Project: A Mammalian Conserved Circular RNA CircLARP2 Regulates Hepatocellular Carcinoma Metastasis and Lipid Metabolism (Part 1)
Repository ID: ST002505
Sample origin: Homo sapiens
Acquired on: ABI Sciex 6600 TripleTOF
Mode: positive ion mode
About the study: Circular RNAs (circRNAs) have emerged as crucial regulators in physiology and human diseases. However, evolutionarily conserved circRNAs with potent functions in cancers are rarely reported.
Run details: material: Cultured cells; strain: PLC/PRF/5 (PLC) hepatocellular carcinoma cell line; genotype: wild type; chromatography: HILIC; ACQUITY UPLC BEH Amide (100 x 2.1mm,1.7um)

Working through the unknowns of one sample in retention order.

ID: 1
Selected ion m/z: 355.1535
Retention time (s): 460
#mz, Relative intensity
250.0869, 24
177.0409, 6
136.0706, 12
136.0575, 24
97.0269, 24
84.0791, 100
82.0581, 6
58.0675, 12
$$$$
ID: Main product ions: 177.0409 C7H5N4O2+, 136.0706 C3H10N3O3+. Tentative composition C14H23N6O3S+. The spectrum may be mixed.

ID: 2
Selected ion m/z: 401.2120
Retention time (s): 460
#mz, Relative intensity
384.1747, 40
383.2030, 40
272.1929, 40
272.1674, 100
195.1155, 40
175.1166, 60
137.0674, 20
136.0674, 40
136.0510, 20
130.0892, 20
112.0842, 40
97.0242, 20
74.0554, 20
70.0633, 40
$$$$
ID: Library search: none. No formula scored well. Mass differences fit H2O to 383.2030, C5H7NO3 to 272.1674.

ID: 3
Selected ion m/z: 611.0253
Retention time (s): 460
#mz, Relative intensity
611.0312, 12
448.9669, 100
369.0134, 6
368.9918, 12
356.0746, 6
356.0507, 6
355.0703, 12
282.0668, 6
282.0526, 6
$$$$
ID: Likely inorganic or metal-containing ion. (p = 0.80)

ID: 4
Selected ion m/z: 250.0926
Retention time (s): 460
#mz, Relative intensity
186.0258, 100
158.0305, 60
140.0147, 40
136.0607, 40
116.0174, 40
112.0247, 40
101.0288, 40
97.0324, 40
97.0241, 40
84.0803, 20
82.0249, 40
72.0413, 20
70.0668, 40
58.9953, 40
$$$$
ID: Composition C10H12N5O3+; not identified further. May be an in-source fragment. Much of the strong signal is not assigned to this ion. The spectrum may be mixed.

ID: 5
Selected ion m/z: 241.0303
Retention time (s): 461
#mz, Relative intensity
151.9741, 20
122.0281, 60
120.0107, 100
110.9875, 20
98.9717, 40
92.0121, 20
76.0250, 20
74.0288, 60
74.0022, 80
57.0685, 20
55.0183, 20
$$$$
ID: Peaks explained: 122.0281 C3H8NO2S+, 120.0107 C3H6NO2S+, 57.0685 C4H9+, 55.0183 C3H3O+. Likely Cystine, NC(CSSCC(N)C(=O)O)C(=O)O (C6H12N2O4S2, [M+H]+). (p = 0.80).
Possible structures for C6H12N2O4S2 [M+H]+ (probability): Cystine, NC(CSSCC(N)C(=O)O)C(=O)O: 80%; NC(CS)C(=O)OOC(=O)C(N)CS: 3%; other: 17%

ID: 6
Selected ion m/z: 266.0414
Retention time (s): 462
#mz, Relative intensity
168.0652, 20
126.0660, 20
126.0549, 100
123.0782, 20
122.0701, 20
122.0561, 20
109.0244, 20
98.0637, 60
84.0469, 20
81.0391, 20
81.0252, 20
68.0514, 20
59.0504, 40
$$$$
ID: Assigned ions: 126.0549 C6H8NO2+, 59.0504 C3H7O+. Tentative composition C8H13NO7P+. (p = 0.55)

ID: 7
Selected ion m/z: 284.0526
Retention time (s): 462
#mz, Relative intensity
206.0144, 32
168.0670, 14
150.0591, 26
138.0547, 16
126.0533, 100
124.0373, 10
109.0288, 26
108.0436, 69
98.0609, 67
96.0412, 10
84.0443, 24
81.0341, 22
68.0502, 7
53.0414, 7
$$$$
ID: Fragments: 126.0533 C6H8NO2+, 109.0288 C6H5O2+, 108.0436 C6H6NO+, 98.0609 C5H8NO+. Likely N-Acetyl-D-Glucosamine 6-Phosphate, CC(=O)NC1C(O)OC(COP(=O)(O)O)C(O)C1O (C8H16NO9P, [M+H-H2O]+). (p = 0.72).
Possible structures for C8H16NO9P [M+H-H2O]+ (probability): N-Acetyl-D-Glucosamine 6-Phosphate, CC(=O)NC1C(O)OC(COP(=O)(O)O)C(O)C1O: 72%; other: 28%

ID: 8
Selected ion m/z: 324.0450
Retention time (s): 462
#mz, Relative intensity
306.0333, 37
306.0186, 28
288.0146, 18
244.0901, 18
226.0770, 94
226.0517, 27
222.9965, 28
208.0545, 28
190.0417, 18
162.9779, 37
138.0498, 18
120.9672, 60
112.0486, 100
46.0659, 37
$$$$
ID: Fragment formulas: 306.0333 C8H14NNaO8P+, 162.9779 C4H4O5P+, 120.9672 C2H2O4P+, 46.0659 C2H8N+. Tentative composition C8H16NNaO9P+. (p = 0.66).
Possible structures for C8H16NO9P [M+Na]+ (probability): N-Acetyl-D-Glucosamine 6-Phosphate, CC(=O)NC1C(O)OC(COP(=O)(O)O)C(O)C1O: 30%; other: 70%

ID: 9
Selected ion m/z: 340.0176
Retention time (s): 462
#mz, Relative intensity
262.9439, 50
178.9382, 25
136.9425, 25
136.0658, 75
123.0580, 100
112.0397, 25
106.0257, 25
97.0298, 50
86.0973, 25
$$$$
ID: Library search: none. No formula scored well. By mass alone: 112.0397 C5H6NO2+, 86.0973 C5H12N+. Often a marker: 86.0973 (leucine or isoleucine immonium); isomers are possible.

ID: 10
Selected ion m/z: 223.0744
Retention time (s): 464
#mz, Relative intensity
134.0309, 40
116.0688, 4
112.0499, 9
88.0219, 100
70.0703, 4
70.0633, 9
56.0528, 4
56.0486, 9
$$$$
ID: Main product ions: 88.0219 C3H6NS+, 56.0486 C3H6N+. Likely Cystathionine, NC(CCSCC(N)C(=O)O)C(=O)O (C7H14N2O4S, [M+H]+). (p = 0.89).
Possible structures for C7H14N2O4S [M+H]+ (probability): Cystathionine, NC(CCSCC(N)C(=O)O)C(=O)O: 89%; other: 11%

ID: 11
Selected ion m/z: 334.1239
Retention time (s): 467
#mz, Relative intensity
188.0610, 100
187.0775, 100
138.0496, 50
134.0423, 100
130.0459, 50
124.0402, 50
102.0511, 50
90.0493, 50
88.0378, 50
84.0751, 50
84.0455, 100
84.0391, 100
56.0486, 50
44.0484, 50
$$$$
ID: Tentative composition C12H20N3O8+. This scan alone may not settle the call.

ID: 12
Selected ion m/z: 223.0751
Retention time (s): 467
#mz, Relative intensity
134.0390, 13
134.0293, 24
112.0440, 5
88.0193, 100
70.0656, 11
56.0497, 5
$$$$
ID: Assigned ions: 70.0656 C4H8N+, 56.0497 C3H6N+. Likely Cystathionine, NC(CCSCC(N)C(=O)O)C(=O)O (C7H14N2O4S, [M+H]+). (p = 0.88).
Possible structures for C7H14N2O4S [M+H]+ (probability): Cystathionine, NC(CCSCC(N)C(=O)O)C(=O)O: 88%; other: 12%

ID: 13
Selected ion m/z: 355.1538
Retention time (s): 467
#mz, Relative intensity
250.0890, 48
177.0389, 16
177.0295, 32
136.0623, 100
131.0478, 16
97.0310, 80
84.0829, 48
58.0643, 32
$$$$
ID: Main product ions: 136.0623 C5H6N5+, 58.0643 C3H8N+. Tentative composition C14H23N6O3S+. (p = 0.84) The spectrum may be mixed.
Possible structures for C14H23N6O3S [M]+ (probability): S-Adenosylmethioninamine, C[S+](CCCN)CC1OC(n2cnc3c(N)ncnc32)C(O)C1O: 30%; other: 70%

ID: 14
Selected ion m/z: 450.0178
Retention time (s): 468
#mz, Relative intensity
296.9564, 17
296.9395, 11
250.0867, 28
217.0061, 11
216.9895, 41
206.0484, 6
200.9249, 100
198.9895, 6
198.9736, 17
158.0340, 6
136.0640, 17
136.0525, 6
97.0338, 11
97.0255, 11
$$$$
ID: Tentative composition C10H15N5NaO10P2+. This scan alone may not settle the call. (p = 0.86)

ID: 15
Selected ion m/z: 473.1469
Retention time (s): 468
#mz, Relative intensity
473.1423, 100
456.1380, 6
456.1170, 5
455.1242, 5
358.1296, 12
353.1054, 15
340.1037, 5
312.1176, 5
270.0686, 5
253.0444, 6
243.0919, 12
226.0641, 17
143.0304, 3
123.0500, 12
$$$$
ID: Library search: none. No formula scored well. Mass differences fit NH3 to 456.1170, C8H13NO5 to 270.0686.

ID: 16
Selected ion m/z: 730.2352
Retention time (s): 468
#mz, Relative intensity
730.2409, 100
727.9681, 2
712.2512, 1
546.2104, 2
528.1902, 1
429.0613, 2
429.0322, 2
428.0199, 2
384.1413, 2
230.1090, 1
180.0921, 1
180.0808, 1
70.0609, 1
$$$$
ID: Tentative composition C26H45NNaO21+. This scan alone may not settle the call. (p = 0.70).
Possible structures for C26H45NO21 [M+Na]+ (probability): CC(=O)NC1C(OC2C(CO)OC(OC3C(CO)OC(OC4C(CO)OC(O)C(O)C4O)C(O)C3O)C(O)C2O)OC(CO)C(O)C1O: 5%; CC(=O)NC1C(OC2C(OCC3OC(O)C(O)C(OC4OC(CO)C(O)C(O)C4O)C3O)OC(CO)C(O)C2O)OC(CO)C(O)C1O: 4%; Man3GlcNAc, CC(=O)NC1C(O)OC(CO)C(OC2OC(COC3OC(CO)C(O)C(O)C3O)C(O)C(OC3OC(CO)C(O)C(O)C3O)C2O)C1O: 3%; beta-GalpNAc-(1->3)-Galp-(1->4)-Galp-(1->4)-Glcp, CC(=O)NC1C(OC2C(O)C(CO)OC(OC3C(CO)OC(OC4C(CO)OC(O)C(O)C4O)C(O)C3O)C2O)OC(CO)C(O)C1O: 3%; other: 85%

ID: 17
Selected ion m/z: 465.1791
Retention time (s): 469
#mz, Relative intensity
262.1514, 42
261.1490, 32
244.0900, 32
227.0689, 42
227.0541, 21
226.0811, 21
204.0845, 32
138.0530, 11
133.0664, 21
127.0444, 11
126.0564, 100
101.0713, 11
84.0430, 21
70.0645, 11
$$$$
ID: Tentative composition C17H29N4O11+. This scan alone may not settle the call. (p = 0.74)

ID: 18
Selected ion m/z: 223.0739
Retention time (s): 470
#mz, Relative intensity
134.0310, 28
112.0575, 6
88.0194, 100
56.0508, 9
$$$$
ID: Likely Cystathionine, NC(CCSCC(N)C(=O)O)C(=O)O (C7H14N2O4S, [M+H]+). (p = 0.89).
Possible structures for C7H14N2O4S [M+H]+ (probability): Cystathionine, NC(CCSCC(N)C(=O)O)C(=O)O: 89%; other: 11%

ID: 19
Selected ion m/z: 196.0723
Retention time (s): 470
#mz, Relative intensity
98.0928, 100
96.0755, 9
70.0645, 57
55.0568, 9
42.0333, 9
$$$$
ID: Tentative composition C6H15NO4P+. This scan alone may not settle the call.

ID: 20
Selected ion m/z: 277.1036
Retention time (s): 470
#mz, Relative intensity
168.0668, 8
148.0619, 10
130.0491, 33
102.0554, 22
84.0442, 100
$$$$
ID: Assigned ions: 130.0491 C5H8NO3+, 84.0442 C4H6NO+. Likely .gamma.-Glutamyl-L-glutamic Acid, NC(CCC(=O)NC(CCC(=O)O)C(=O)O)C(=O)O (C10H16N2O7, [M+H]+). Likely class: Carboxylic acids and derivatives. (p = 0.83).
Possible structures for C10H16N2O7 [M+H]+ (probability): .gamma.-Glutamyl-L-glutamic Acid, NC(CCC(=O)NC(CCC(=O)O)C(=O)O)C(=O)O: 83%; Glu-glu, NC(CCC(=O)O)C(=O)NC(CCC(=O)O)C(=O)O: 5%; other: 12%

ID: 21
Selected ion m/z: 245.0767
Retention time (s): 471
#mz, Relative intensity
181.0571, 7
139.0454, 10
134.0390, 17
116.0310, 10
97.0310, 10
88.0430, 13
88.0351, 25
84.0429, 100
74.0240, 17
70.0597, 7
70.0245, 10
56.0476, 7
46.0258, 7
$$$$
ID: Assigned ions: 84.0429 C4H6NO+, 74.0240 C2H4NO2+. Tentative composition C9H13N2O6+. (p = 0.65).
Possible structures (probability): PyroGlu-Asp, O=C(O)CC(NC(=O)C1CCC(=O)N1)C(=O)O as [M+H]+: 17%; Glutamylaspartate, NC(CCC(=O)NC(CC(=O)O)C(=O)O)C(=O)O as [M+H-H2O]+: 4%; other: 79%

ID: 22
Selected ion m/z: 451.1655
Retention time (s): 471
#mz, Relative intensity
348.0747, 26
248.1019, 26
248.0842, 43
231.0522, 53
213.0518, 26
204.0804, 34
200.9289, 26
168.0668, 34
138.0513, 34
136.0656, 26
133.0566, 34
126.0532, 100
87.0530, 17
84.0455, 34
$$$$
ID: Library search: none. No formula scored well. Mass differences fit C8H13NO5 to 248.0842. By mass alone: 84.0455 C4H6NO+. Often a marker: 84.0455 (glutamate or glutamine fragment); isomers are possible.

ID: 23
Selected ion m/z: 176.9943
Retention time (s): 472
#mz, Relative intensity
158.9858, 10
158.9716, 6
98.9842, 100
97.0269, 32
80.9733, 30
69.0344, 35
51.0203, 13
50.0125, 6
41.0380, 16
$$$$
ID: Fragments: 97.0269 C5H5O2+, 69.0344 C4H5O+. C5H6O5P+; most likely C5H5O5P as [M+H]+. No structure assigned. (p = 0.80).
Possible structures for C5H5O5P [M+H]+ (probability): O=P(O)(O)OCC#CC#CO (in silico): 16%; other: 84%

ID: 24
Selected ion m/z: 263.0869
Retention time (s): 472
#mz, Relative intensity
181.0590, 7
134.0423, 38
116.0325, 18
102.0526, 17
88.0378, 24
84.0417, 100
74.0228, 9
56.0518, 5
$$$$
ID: Composition C9H15N2O7+; not identified further. This scan alone may not settle the call.

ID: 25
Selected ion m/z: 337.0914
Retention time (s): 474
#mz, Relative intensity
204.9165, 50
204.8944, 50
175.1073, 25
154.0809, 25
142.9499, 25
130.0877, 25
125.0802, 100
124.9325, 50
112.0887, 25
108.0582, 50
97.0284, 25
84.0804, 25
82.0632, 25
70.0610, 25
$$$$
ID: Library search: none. No formula scored well. By mass alone: 84.0804 C5H10N+. Often a marker: 84.0804 (lysine or pipecolate immonium); isomers are possible. The spectrum may be mixed.

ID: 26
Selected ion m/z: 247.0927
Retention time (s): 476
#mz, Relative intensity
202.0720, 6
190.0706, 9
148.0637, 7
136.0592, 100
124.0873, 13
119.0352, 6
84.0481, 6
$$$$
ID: Composition C10H11N6O2+; not identified further. This scan alone may not settle the call. Much of the strong signal is not assigned to this ion.

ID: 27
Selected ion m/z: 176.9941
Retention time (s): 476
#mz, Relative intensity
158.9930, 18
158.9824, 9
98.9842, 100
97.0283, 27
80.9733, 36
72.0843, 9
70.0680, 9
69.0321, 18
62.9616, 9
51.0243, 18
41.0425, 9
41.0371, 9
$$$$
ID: Fragment formulas: 97.0283 C5H5O2+, 80.9733 H2O3P+, 69.0321 C4H5O+, 51.0243 C4H3+. C5H6O5P+; most likely C5H5O5P as [M+H]+. No structure assigned.

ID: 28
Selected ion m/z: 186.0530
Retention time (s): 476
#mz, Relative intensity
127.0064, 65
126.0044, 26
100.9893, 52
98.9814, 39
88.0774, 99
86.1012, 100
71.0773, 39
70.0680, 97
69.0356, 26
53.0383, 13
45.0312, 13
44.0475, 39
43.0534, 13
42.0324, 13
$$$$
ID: Composition C4H13NO5P+; not identified further. This scan alone may not settle the call. Much of the strong signal is not assigned to this ion. The spectrum may be mixed.

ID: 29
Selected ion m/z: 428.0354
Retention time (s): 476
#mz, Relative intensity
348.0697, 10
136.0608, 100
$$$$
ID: [M+H]+ of C10H15N5O10P2; a weak lead is Adenosine 5'-diphosphate, Nc1ncnc2c1ncn2C1OC(COP(=O)(O)OP(=O)(O)O)C(O)C1O or something close to it. (p = 0.64).
Possible structures for C10H15N5O10P2 [M+H]+ (probability): Adenosine 5'-diphosphate, Nc1ncnc2c1ncn2C1OC(COP(=O)(O)OP(=O)(O)O)C(O)C1O: 49%; Adenosine 3',5'-diphosphate, Nc1ncnc2c1ncn2C1OC(COP(=O)(O)O)C(OP(=O)(O)O)C1O: 4%; other: 47%
